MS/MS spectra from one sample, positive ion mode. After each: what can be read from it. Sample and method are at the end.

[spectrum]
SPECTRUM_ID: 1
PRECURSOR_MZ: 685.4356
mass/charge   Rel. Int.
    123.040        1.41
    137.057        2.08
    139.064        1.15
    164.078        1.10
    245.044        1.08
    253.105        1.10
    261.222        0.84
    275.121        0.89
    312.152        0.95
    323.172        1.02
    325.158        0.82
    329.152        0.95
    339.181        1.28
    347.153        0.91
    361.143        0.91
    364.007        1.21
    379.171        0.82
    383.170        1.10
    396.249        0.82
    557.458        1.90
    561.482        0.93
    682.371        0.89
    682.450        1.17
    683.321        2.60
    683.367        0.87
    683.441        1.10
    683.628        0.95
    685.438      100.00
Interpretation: The ion is C42H63NaO4P+. This ion alone may not settle the call. Retention time: 14.0 min.

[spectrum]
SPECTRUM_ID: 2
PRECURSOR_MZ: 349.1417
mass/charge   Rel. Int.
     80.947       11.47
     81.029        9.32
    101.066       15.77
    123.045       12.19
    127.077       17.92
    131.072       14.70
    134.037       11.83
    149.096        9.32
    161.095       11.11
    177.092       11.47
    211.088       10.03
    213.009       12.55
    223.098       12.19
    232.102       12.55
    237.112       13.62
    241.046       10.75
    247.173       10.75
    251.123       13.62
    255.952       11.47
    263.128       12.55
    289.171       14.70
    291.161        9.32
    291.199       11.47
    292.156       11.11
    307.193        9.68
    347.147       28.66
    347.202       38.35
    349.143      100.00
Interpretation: Small ions: 149.096 C10H13O+, 123.045 C7H7O2+. Formula: undetermined. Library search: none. Retention time: 14.0 min.

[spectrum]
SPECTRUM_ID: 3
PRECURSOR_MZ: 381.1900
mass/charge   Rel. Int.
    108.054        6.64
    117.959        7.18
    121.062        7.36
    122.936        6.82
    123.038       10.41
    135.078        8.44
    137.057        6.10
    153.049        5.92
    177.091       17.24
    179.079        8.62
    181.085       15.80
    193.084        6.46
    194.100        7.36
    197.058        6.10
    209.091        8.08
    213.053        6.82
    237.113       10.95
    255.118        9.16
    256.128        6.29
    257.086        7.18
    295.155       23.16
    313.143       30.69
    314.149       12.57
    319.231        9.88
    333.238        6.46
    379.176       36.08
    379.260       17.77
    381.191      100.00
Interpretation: Best ion formula, uncertain: C20H29O7+. This scan alone may not settle the call. Retention time: 14.0 min.

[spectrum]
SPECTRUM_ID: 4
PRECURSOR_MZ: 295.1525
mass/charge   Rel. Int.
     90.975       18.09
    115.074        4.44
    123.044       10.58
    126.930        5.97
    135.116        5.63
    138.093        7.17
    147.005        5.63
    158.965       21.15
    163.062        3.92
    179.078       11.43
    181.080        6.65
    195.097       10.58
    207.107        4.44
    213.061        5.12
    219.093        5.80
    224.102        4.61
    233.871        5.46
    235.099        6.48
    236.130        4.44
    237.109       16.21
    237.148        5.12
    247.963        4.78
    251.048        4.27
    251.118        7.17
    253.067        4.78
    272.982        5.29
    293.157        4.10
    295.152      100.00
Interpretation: Small ions: 135.116 C10H15+, 123.044 C7H7O2+. Formula: undetermined. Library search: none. Retention time: 14.1 min.

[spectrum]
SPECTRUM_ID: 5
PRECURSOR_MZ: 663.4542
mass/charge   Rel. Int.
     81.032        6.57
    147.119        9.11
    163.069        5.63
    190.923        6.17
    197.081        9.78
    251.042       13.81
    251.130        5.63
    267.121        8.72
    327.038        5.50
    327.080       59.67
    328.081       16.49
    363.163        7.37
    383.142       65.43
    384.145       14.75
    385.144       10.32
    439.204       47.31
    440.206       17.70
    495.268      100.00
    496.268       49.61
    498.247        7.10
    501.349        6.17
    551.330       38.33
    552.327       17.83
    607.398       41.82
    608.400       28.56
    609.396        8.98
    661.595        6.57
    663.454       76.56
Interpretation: Formula: undetermined. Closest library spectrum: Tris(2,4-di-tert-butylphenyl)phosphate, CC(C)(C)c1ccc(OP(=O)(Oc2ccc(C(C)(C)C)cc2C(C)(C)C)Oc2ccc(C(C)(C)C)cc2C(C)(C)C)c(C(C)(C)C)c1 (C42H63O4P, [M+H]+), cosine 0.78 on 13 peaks; too weak to name it. Retention time: 14.1 min.

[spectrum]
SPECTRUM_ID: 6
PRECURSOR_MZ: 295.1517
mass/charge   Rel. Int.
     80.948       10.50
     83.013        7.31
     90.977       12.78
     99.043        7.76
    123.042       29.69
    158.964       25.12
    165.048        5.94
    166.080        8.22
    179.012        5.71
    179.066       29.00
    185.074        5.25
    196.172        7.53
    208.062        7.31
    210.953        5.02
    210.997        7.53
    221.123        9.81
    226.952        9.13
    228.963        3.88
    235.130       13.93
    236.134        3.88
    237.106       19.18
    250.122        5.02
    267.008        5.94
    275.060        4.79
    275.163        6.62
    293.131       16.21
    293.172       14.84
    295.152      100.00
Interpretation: Neutral losses: C2H4O2 to 235.130. Small ions: 83.013 C4H3O2+. Formula: undetermined. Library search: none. Retention time: 14.1 min.

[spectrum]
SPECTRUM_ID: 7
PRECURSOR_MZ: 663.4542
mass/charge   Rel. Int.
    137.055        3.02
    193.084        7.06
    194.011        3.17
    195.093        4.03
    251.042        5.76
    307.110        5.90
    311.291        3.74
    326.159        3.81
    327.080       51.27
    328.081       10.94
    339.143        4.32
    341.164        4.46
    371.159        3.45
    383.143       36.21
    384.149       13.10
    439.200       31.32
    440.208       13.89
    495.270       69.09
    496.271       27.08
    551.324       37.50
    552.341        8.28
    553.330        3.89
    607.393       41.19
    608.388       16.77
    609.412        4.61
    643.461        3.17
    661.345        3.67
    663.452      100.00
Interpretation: Neutral losses: C4H8 to 607.393. The ion is C42H64O4P+. This scan alone may not settle the call. Retention time: 14.1 min.

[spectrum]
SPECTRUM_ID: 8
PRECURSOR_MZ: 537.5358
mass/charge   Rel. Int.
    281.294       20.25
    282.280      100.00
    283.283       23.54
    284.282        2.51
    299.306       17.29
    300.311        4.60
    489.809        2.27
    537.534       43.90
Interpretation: Main product ions: 299.306 C18H39N2O+, 282.280 C18H36NO+, 281.294 C18H37N2+. [M+H]+ of C34H68N2O2; a weak lead is N-[2-(hexadecanoylamino)ethyl]hexadecanamide, CCCCCCCCCCCCCCCC(=O)NCCNC(=O)CCCCCCCCCCCCCCC or something close to it. (p = 0.68). Retention time: 14.1 min.
Candidates for C34H68N2O2 [M+H]+, with the chance of each: N-[2-(hexadecanoylamino)ethyl]hexadecanamide, CCCCCCCCCCCCCCCC(=O)NCCNC(=O)CCCCCCCCCCCCCCC (0.68); none of these (0.32)

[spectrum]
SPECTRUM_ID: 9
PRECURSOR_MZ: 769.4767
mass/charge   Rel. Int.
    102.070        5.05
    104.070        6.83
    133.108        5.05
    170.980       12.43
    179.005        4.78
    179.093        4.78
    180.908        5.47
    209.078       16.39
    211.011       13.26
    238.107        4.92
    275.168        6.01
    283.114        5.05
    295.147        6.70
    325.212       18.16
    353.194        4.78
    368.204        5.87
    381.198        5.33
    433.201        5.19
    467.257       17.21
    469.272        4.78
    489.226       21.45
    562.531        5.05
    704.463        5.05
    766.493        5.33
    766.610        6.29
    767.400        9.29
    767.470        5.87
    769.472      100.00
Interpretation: Small ions: 104.070 C4H10NO2+. Formula: undetermined. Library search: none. Retention time: 14.1 min.

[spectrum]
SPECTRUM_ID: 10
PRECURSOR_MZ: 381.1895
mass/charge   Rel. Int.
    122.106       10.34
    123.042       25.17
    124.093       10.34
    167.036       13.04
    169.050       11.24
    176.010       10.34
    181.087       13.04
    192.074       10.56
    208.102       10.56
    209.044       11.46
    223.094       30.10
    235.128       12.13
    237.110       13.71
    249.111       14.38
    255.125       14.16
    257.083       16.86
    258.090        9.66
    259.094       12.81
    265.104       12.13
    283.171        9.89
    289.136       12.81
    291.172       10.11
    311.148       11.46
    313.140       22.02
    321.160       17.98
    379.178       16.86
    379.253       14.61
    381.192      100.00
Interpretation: Best ion formula, uncertain: C20H29O7+. This scan alone may not settle the call. Some main peaks are unassigned, so the spectrum may be mixed. Retention time: 14.1 min.

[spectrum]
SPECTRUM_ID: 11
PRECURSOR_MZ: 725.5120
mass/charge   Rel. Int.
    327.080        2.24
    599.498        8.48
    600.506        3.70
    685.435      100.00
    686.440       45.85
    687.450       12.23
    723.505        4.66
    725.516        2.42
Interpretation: Best ion formula, uncertain: C41H74O8P+. This scan alone may not settle the call. Some main peaks are unassigned, so the spectrum may be mixed. Retention time: 14.1 min.

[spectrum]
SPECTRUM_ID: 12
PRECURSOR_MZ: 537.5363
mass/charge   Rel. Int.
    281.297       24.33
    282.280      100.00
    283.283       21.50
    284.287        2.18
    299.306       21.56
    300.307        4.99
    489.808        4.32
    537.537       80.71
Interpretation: Best ion formula, uncertain: C34H69N2O2+. This scan alone may not settle the call. (p = 0.82). Retention time: 14.1 min.
Candidates for C34H68N2O2 [M+H]+, with the chance of each: N-[2-(hexadecanoylamino)ethyl]hexadecanamide, CCCCCCCCCCCCCCCC(=O)NCCNC(=O)CCCCCCCCCCCCCCC (0.15); 2-hexyl-N-[2-(2-hexyldecanoylamino)ethyl]decanamide, CCCCCCCCC(CCCCCC)C(=O)NCCNC(=O)C(CCCCCC)CCCCCCCC (0.03); none of these (0.82)

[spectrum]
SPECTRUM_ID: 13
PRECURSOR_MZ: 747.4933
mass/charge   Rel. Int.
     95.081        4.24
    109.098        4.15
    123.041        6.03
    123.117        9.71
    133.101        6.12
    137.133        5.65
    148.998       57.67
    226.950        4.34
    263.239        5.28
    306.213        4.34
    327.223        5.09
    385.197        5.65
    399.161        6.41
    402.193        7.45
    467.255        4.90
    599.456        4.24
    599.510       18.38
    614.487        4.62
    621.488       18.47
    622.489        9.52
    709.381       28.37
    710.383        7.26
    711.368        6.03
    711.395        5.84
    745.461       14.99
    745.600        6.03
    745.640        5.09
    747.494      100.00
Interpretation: Fragment formulas: 148.998 C2H7NaO4P+, 133.101 C10H13+, 123.117 C9H15+, 123.041 C5H8NaO2+. C41H73NaO8P+; most likely C41H73O8P as [M+Na]+. No structure assigned. (p = 0.74). Retention time: 14.2 min.
Candidates for C41H73O8P [M+Na]+, with the chance of each: CCCCCC=CCC=CCC=CCC=CCCCC(=O)OC(COC(=O)CCCCCCCCCCCCCCC)COP(=O)(O)OCC (0.37); CCC=CCC=CCC=CCC=CCCC(=O)OC(COC(=O)CCCCCCCCCCCCCCCCCCC)COP(=O)(O)OCC (0.13); none of these (0.50)

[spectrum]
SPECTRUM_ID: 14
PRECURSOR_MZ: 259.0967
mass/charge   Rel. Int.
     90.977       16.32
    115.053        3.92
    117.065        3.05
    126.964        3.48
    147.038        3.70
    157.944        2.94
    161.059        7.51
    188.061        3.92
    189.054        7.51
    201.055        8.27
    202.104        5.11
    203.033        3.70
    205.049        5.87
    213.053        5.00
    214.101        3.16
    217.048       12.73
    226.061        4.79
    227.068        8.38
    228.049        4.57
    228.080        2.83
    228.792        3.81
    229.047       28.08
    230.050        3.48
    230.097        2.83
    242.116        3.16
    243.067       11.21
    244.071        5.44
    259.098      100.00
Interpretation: Neutral losses: C4H8 to 203.033. Small ions: 117.065 C4H9N2O2+. Formula: undetermined. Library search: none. Retention time: 14.2 min.

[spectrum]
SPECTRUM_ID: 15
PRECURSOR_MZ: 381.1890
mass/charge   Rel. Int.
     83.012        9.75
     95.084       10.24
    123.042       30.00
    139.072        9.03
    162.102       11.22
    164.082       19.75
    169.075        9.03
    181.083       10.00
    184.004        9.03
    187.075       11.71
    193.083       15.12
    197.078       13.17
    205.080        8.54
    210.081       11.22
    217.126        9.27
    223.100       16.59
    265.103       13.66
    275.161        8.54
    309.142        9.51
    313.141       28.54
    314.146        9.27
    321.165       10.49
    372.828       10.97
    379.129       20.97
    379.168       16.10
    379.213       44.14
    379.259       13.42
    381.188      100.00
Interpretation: Best ion formula, uncertain: C20H29O7+. This scan alone may not settle the call. Some main peaks are unassigned, so the spectrum may be mixed. Retention time: 14.2 min.

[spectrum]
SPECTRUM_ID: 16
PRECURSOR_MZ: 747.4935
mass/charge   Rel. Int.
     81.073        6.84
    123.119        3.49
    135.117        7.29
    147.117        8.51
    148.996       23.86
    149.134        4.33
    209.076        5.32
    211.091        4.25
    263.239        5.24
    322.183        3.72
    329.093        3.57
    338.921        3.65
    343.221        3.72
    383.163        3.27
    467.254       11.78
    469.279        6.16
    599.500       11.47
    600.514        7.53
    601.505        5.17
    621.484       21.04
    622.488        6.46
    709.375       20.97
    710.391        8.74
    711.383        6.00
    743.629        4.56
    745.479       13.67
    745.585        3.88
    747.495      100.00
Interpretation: Fragment formulas: 147.117 C11H15+, 135.117 C10H15+. C41H73NaO8P+; most likely C41H73O8P as [M+Na]+. No structure assigned. Retention time: 14.2 min.

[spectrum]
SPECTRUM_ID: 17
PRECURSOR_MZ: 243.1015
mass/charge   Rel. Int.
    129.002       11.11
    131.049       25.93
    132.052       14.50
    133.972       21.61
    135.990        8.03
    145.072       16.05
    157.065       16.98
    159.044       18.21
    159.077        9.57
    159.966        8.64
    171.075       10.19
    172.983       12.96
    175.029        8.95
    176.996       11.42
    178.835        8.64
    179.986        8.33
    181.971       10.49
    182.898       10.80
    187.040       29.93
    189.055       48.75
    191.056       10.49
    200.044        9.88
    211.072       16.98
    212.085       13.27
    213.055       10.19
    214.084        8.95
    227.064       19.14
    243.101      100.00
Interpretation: Neutral losses: C4H8 to 187.040. Assigned ions: 189.055 C11H9O3+, 187.040 C11H7O3+, 131.049 C9H7O+. The ion is C15H15O3+. Retention time: 14.2 min.

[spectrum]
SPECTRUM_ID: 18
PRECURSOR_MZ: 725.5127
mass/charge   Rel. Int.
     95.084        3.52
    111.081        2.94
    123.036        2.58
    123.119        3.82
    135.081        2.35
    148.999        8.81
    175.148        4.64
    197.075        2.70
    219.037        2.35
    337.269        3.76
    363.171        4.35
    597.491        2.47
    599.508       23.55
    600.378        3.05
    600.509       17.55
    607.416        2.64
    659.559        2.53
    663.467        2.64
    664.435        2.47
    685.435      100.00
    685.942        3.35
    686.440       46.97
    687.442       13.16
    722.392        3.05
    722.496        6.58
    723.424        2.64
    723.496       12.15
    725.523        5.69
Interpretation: Best ion formula, uncertain: C41H74O8P+. This scan alone may not settle the call. Some main peaks are unassigned, so the spectrum may be mixed. Retention time: 14.2 min.

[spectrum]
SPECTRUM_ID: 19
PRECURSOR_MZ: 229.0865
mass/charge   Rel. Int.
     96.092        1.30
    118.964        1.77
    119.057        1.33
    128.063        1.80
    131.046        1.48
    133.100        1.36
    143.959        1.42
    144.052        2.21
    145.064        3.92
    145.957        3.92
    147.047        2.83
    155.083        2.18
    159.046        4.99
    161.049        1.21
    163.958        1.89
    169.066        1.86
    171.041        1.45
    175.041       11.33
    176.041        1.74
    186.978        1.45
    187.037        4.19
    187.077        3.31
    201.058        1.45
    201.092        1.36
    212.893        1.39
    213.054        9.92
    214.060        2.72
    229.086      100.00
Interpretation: Neutral losses: CO to 201.092, C2H2O to 187.077, C2H4O2 to 169.066. Assigned ions: 213.054 C13H9O3+, 145.064 C10H9O+. Best ion formula, uncertain: C14H13O3+. Retention time: 14.2 min.

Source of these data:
MS platform: maXis 4G
Run type: blank
Method: maXis 4G LC-MS
Study: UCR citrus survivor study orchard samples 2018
